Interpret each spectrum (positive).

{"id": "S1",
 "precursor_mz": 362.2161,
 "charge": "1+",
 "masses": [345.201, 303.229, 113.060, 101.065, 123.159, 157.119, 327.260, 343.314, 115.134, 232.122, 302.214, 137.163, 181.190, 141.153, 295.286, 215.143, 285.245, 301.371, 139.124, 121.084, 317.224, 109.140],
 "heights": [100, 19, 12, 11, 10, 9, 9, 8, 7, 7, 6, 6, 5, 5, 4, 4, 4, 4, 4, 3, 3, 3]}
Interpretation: Composition C17H32NO7+; not identified further. This scan alone may not settle the call. Observed at 501 s.

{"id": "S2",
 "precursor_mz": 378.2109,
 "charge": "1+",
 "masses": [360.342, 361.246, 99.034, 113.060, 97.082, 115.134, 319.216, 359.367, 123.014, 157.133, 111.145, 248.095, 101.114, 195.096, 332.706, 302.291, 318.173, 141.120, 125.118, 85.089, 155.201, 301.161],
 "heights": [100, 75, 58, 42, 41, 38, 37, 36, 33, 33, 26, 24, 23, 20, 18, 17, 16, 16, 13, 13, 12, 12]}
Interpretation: Tentative composition C17H32NO8+. This scan alone may not settle the call. Much of the strong signal is not assigned to this ion. Observed at 485 s.

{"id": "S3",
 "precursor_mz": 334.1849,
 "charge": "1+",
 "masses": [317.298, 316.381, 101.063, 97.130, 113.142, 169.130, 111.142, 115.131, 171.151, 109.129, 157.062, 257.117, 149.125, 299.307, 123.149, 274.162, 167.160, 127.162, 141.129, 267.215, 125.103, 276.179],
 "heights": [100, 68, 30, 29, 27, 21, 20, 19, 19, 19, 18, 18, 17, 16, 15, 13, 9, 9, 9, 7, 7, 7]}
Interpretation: Composition C15H28NO7+; not identified further. This scan alone may not settle the call. Much of the strong signal is not assigned to this ion. Observed at 534 s.

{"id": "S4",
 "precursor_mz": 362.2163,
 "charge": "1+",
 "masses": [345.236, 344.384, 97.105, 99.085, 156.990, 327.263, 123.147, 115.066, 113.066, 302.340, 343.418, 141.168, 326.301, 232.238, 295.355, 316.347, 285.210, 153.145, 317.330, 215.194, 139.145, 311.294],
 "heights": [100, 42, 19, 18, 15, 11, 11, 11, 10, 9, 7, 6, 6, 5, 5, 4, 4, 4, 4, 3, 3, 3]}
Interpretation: Composition C17H32NO7+; not identified further. This scan alone may not settle the call. Much of the strong signal is not assigned to this ion. Observed at 528 s.

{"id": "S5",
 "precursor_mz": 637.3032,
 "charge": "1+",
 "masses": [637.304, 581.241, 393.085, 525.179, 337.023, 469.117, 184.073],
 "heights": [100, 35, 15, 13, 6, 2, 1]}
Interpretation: [M+H]+ of C33H50O8P2; best candidate, uncertain: CC(C)(C)c1ccc(OP2(=O)OCC3(CO2)COP(=O)(Oc2ccc(C(C)(C)C)cc2C(C)(C)C)OC3)c(C(C)(C)C)c1. This scan alone may not settle the call. Confidence 0.60. Observed at 511 s.
Structure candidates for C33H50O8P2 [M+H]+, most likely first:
CC(C)(C)c1ccc(OP2(=O)OCC3(CO2)COP(=O)(Oc2ccc(C(C)(C)C)cc2C(C)(C)C)OC3)c(C(C)(C)C)c1, p=60%
something else, p=40%
Assigned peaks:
337.023 C11H15O8P2+
393.085 C15H23O8P2+
469.117 C21H27O8P2+
525.179 C25H35O8P2+
581.241 C29H43O8P2+ (C4H8 lost)
637.304 precursor

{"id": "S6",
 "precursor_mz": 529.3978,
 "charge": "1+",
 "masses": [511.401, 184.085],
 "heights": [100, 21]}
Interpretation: Tentative composition C32H53N2O4+. This scan alone may not settle the call. Much of the strong signal is not assigned to this ion. Observed at 487 s.

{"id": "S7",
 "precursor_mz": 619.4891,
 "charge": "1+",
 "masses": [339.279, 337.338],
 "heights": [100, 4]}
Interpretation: Tentative composition C36H68NaO6+. This scan alone may not settle the call. Observed at 563 s.

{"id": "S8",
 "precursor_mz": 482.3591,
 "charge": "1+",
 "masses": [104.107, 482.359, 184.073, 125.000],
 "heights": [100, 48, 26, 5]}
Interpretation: Likely the lipid LPC O-16:0 (C24H52NO6P, [M+H]+). Confidence 0.84. Observed at 496 s.
Assigned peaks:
104.107 C5H14NO+
125.000 C2H6O4P+
184.073 C5H15NO4P+
482.359 precursor

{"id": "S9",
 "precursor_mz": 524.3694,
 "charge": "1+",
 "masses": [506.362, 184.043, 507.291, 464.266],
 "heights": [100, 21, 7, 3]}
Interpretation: Tentative composition C26H55NO7P+. Observed at 567 s.

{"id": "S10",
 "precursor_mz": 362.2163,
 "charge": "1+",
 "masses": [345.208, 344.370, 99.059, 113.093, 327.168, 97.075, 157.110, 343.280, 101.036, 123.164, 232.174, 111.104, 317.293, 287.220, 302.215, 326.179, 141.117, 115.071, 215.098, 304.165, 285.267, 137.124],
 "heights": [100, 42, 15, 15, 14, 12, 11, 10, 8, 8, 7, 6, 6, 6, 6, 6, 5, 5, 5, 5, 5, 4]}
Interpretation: Composition C17H32NO7+; not identified further. This scan alone may not settle the call. Observed at 566 s.

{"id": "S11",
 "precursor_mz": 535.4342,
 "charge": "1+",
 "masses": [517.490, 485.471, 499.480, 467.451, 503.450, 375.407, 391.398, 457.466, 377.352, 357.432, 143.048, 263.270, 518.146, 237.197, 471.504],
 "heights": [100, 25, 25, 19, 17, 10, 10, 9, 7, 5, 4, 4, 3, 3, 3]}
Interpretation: Tentative composition C33H59O5+. This scan alone may not settle the call. Much of the strong signal is not assigned to this ion. Observed at 569 s.

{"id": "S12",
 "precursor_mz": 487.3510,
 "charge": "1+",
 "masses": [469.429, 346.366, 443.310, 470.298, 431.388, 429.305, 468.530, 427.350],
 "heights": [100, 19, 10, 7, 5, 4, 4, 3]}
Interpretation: Tentative composition C29H47N2O4+. This scan alone may not settle the call. Much of the strong signal is not assigned to this ion. Observed at 491 s.

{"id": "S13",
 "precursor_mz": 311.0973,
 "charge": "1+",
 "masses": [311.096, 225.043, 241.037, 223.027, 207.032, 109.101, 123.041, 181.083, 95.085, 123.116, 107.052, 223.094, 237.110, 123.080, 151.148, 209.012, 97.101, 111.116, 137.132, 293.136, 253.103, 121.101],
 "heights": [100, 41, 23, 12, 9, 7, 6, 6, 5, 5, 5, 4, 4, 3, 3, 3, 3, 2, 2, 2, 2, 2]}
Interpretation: Likely siloxane background ion. Confidence 0.95. Observed at 507 s.

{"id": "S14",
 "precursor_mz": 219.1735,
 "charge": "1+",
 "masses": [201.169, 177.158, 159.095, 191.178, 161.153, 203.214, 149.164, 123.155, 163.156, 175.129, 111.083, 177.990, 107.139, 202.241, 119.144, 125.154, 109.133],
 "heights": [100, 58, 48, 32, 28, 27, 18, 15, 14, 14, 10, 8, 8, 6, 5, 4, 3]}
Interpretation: Tentative composition C15H23O+. This scan alone may not settle the call. Much of the strong signal is not assigned to this ion. Observed at 562 s.

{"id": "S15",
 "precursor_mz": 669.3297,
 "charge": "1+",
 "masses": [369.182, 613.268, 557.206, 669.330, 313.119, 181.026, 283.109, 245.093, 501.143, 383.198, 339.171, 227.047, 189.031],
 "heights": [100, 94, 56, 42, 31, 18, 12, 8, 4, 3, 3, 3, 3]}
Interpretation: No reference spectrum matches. Tentative formulas, best first: C34H55O9P2+ 0.18. Precursor loses C4H8 to 613.268. Observed at 532 s.

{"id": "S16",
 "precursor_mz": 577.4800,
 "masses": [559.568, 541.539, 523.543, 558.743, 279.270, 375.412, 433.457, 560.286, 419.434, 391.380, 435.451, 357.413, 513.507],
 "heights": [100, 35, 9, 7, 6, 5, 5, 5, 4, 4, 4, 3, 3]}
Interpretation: Composition C36H65O5+; not identified further. This scan alone may not settle the call. Much of the strong signal is not assigned to this ion. Observed at 521 s.

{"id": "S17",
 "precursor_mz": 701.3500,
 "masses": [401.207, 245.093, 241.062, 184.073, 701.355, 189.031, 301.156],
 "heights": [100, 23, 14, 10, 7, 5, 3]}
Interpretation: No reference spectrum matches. Tentative formulas, best first: C36H54NaO12+ 0.22. Observed at 525 s.

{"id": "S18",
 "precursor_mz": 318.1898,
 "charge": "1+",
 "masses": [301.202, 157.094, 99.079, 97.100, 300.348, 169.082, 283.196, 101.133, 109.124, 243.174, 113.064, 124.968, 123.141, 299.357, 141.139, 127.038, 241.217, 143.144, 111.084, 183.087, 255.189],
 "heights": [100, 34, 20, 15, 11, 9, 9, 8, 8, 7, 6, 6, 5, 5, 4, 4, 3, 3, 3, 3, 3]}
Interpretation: Composition C15H28NO6+; not identified further. This scan alone may not settle the call. Much of the strong signal is not assigned to this ion. Observed at 582 s.

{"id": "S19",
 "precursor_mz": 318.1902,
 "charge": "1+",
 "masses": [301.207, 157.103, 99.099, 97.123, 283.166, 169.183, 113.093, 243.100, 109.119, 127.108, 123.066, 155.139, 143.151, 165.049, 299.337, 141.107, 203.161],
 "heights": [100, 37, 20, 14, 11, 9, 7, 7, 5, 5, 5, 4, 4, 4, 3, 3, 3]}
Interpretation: Composition C15H28NO6+; not identified further. This scan alone may not settle the call. Much of the strong signal is not assigned to this ion. Observed at 541 s.

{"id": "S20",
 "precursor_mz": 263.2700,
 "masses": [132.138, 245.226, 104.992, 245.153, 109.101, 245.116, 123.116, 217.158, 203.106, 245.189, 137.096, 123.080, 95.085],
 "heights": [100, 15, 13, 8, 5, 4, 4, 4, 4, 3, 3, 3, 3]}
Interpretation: Tentative composition C14H35N2O2+. Confidence 0.74. Observed at 542 s.
Assigned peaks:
109.101 C8H13+
123.116 C9H15+
132.138 C7H18NO+

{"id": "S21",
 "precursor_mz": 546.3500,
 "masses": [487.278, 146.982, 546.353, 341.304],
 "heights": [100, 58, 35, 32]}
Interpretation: Likely the lipid LPC 18:0 (C26H54NO7P, [M+Na]+). Confidence 0.74. Observed at 529 s.
Assigned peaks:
146.982 C2H5NaO4P+
341.304 C21H41O3+
487.278 C23H45NaO7P+ (C3H9N lost)
546.353 precursor

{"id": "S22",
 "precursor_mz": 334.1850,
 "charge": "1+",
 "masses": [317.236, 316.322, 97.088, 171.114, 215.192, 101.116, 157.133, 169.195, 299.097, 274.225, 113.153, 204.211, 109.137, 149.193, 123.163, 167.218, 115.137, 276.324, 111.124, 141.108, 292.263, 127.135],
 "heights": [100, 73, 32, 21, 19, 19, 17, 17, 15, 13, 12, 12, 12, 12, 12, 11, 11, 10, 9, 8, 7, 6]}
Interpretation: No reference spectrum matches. No formula scored well. Fragments with one fitting formula: 169.195 C12H25+, 157.133 C8H17N2O+. Observed at 559 s.

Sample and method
Organism or sample type: Homo sapiens
Mass spectrometer: LTQ Velos ETD
Preparation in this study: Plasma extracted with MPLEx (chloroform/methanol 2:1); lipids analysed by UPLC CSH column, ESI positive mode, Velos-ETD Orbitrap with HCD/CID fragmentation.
Method: LC-MS/MS lipidomics, positive mode
Material: blood plasma
Project: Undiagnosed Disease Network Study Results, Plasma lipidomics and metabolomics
